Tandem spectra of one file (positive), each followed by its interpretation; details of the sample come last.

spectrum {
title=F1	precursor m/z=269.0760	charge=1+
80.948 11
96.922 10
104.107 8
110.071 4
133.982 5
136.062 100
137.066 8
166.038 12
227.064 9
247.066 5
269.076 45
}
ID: By mass alone: 136.062 C5H6N5+. RT 18 s.

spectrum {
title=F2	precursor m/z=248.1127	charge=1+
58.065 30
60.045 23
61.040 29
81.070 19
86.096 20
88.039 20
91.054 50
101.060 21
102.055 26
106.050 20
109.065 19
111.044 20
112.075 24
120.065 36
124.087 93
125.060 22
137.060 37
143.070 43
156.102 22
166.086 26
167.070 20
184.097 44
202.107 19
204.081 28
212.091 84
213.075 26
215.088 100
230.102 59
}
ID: Losses from the precursor: H2O to 230.102, H2O + NH3 to 213.075, 2 H2O to 212.091, CH2O2 + H2O to 184.097. Fragment formulas: 230.102 C10H16NO5+, 212.091 C10H14NO4+. Ion C10H18NO6+, likely [M+H]+ of C10H17NO6; structure open. (p = 0.97). RT 33 s.

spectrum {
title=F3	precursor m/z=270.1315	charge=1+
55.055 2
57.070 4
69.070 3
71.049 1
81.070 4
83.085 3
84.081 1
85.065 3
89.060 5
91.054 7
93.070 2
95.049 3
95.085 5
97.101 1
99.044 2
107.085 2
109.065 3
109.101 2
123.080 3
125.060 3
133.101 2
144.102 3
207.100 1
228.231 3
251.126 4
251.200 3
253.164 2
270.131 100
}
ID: By mass alone: 95.085 C7H11+, 91.054 C7H7+, 89.060 C4H9O2+, 81.070 C6H9+, 57.070 C4H9+. RT 96 s.

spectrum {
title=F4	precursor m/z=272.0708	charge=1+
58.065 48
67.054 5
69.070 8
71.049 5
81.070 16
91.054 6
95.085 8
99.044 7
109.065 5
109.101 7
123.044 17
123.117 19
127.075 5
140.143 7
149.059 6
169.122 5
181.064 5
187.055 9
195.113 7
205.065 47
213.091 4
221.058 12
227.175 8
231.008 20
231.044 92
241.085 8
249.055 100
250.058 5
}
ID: By mass alone: 123.044 C7H7O2+, 95.085 C7H11+, 81.070 C6H9+, 69.070 C5H9+, 58.065 C3H8N+. RT 96 s.

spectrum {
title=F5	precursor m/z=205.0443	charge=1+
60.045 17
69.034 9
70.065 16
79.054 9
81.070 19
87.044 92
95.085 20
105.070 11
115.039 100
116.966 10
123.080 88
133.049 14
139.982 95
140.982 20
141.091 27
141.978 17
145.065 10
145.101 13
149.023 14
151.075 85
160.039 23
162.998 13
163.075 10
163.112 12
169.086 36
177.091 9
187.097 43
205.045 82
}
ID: Losses from the precursor: C3H6 to 162.998. By mass alone: 133.049 C5H9O4+, 105.070 C8H9+, 79.054 C6H7+, 60.045 C2H6NO+. RT 103 s.

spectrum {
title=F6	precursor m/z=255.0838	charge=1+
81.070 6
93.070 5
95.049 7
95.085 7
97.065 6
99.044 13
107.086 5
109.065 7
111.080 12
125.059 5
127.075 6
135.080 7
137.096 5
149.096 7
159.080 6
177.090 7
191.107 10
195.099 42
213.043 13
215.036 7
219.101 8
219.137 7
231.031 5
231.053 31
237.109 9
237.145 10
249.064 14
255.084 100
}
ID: Ion formula probably C10H16NaO6+. This ion alone may not settle the call. (p = 0.81). RT 175 s.

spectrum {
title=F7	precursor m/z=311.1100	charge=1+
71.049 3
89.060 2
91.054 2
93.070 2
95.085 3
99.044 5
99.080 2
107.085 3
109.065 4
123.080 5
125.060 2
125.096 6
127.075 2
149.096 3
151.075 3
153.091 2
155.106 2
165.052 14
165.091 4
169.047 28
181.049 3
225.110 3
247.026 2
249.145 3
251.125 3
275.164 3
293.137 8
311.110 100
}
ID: Losses from the precursor: C3H2O3 to 225.110, C6H10O4 to 165.052. Fragments: 169.047 C6H10NaO4+, 165.052 C7H10NaO3+, 125.096 C8H13O+, 123.080 C8H11O+, 109.065 C7H9O+, 99.044 C5H7O2+. Ion formula probably C13H20NaO7+. (p = 0.57). RT 184 s.

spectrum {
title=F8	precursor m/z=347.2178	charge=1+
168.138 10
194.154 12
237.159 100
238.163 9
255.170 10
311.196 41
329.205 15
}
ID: Losses from the precursor: 2 H2O to 311.196. Peaks explained: 311.196 C16H27N2O4+, 255.170 C13H23N2O3+, 237.159 C13H21N2O2+, 194.154 C12H20NO+. Ion C16H31N2O6+, likely [M+H]+ of C16H30N2O6; structure open. (p = 0.83). RT 214 s.

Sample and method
Source given for the study: built environment
MS platform: Q Exactive
Method: C18 positive ESI Q Exactive Plus
Material: metal surface swab
Extract: 50% ethanol
Setting: research building
Surface location: stair_handrail
Title: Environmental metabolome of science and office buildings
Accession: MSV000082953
